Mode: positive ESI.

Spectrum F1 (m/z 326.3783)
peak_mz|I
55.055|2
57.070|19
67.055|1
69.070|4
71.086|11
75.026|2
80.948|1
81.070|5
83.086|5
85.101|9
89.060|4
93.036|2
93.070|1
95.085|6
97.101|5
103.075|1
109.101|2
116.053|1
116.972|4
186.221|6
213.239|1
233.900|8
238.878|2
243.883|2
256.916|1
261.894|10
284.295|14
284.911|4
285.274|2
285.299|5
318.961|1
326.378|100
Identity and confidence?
Tentative composition C22H48N+. It comes off at 8.5 min.

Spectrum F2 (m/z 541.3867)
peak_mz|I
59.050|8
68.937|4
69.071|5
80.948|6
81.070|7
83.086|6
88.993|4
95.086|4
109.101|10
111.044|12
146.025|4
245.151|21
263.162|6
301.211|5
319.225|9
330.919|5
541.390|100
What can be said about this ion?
Low-mass fragments fit 111.044 C6H7O2+, 109.101 C8H13+, 59.050 C3H7O+. Ranked ion formulas (unconfirmed): C32H54NaO5+ (score 0.11, explains 69%). It comes off at 8.5 min.

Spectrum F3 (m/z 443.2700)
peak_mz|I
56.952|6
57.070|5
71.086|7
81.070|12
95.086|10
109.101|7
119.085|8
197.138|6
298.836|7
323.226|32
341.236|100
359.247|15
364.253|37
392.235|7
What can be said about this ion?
Low-mass fragments fit 119.085 C9H11+, 95.086 C7H11+, 81.070 C6H9+. It comes off at 8.5 min.

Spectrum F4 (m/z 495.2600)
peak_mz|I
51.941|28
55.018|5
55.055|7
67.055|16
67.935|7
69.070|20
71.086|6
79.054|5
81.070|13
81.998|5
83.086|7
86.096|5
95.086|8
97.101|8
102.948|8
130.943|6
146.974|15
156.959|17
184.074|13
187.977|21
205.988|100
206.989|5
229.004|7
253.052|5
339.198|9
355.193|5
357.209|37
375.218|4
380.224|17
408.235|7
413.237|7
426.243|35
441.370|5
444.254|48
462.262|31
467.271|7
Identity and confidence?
Low-mass fragments fit 81.070 C6H9+, 69.070 C5H9+, 67.055 C5H7+. It comes off at 8.5 min.

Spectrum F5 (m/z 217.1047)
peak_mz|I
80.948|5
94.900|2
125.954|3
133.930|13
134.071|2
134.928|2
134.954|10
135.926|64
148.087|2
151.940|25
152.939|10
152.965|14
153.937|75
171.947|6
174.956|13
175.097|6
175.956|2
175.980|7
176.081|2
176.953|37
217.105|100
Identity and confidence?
Reads as inorganic or metal-containing ion. This scan alone may not settle the call. It comes off at 8.5 min.

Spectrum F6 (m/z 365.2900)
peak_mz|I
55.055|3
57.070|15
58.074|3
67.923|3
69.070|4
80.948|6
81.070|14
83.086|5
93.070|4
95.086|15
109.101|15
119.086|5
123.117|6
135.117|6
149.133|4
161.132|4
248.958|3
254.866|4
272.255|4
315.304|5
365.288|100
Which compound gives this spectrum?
Low-mass fragments fit 109.101 C8H13+, 95.086 C7H11+, 57.070 C4H9+. Ranked ion formulas (unconfirmed): C19H41O6+ (score 0.43, explains 67%). It comes off at 8.6 min.

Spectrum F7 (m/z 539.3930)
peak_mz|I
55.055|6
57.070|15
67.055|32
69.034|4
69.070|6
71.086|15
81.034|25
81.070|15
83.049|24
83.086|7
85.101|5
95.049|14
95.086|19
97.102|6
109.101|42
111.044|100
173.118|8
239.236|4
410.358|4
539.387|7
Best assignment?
Low-mass fragments fit 111.044 C6H7O2+, 109.101 C8H13+, 67.055 C5H7+. Ranked ion formulas (unconfirmed): C31H55O7+ (score 0.80, explains 97%). Top candidate: [M+H]+ of C31H54O7. It comes off at 8.6 min.

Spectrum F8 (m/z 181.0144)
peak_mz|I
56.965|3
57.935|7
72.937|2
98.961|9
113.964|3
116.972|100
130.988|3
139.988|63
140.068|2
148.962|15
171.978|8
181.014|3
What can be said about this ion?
Reads as inorganic or metal-containing ion. It comes off at 8.6 min.

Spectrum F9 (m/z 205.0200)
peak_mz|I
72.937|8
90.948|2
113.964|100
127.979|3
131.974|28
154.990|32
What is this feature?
Reads as inorganic or metal-containing ion. It comes off at 8.6 min.

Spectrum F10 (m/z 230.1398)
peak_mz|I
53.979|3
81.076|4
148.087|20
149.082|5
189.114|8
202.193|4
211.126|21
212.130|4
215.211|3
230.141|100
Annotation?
The ion is C12H16N5+. This scan alone may not settle the call. It comes off at 8.6 min.

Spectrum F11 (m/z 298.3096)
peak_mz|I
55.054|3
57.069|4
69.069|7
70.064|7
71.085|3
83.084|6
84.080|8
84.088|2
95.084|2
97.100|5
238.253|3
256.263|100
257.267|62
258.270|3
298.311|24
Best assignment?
Losses from the precursor: C3H6 to 256.263. Ion C19H40NO+, likely [M+H]+ of C19H39NO; structure open. This scan alone may not settle the call. It comes off at 8.6 min.

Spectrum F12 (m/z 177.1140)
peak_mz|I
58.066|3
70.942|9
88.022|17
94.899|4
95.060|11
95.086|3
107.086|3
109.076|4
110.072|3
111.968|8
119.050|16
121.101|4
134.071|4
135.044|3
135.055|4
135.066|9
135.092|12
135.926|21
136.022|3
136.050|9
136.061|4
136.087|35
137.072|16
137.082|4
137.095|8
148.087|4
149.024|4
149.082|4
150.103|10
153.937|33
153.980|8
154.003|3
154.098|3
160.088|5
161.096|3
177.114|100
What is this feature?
Losses from the precursor: NH3 to 160.088, HCN to 150.103, C2H4 to 149.082, C3H6 to 135.066. Tentative composition C9H13N4+. This scan alone may not settle the call. It comes off at 8.6 min.

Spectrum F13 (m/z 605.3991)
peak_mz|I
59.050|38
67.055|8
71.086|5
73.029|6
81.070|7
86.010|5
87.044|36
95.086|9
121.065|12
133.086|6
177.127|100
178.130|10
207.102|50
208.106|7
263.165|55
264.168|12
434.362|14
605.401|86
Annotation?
Low-mass fragments fit 121.065 C8H9O+, 87.044 C4H7O2+, 59.050 C3H7O+. Ranked ion formulas (unconfirmed): C30H57N2O10+ (score 0.09, explains 92%). It comes off at 8.6 min.

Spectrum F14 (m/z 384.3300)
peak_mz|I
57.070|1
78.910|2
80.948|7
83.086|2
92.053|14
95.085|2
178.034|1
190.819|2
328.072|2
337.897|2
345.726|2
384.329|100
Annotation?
Low-mass fragments fit 95.085 C7H11+, 83.086 C6H11+, 57.070 C4H9+. It comes off at 8.6 min.

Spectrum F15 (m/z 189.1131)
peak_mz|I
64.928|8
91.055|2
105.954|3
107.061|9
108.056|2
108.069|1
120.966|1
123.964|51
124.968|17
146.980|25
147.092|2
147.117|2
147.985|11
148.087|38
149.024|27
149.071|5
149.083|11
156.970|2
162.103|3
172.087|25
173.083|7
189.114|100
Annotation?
Losses from the precursor: NH3 to 172.087. The ion is C10H13N4+. May be an in-source fragment. It comes off at 8.7 min.

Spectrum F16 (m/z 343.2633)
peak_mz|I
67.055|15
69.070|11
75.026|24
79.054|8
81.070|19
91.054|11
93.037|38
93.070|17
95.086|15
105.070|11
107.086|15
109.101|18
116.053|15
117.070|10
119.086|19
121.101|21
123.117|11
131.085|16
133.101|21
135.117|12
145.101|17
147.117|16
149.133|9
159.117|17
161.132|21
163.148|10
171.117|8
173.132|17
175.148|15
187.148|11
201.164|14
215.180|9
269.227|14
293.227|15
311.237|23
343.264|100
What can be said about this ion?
Losses from the precursor: CH4O to 311.237. Tentative composition C23H35O2+. It comes off at 8.7 min.

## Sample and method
Sample origin: Mus musculus
MS platform: Q Exactive
Study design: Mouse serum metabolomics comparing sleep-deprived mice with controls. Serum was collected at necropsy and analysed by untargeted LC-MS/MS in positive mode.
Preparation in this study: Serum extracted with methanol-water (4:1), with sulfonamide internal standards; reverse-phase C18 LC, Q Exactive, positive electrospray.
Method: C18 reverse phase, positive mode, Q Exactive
Material: serum
Treatment: sleep deprivation
Strain: C57BL/6N
Extract: methanol-water (4:1)
Project: ONR Primary - plasma
Tags: sleep, GNPS, plasma, metabolomics
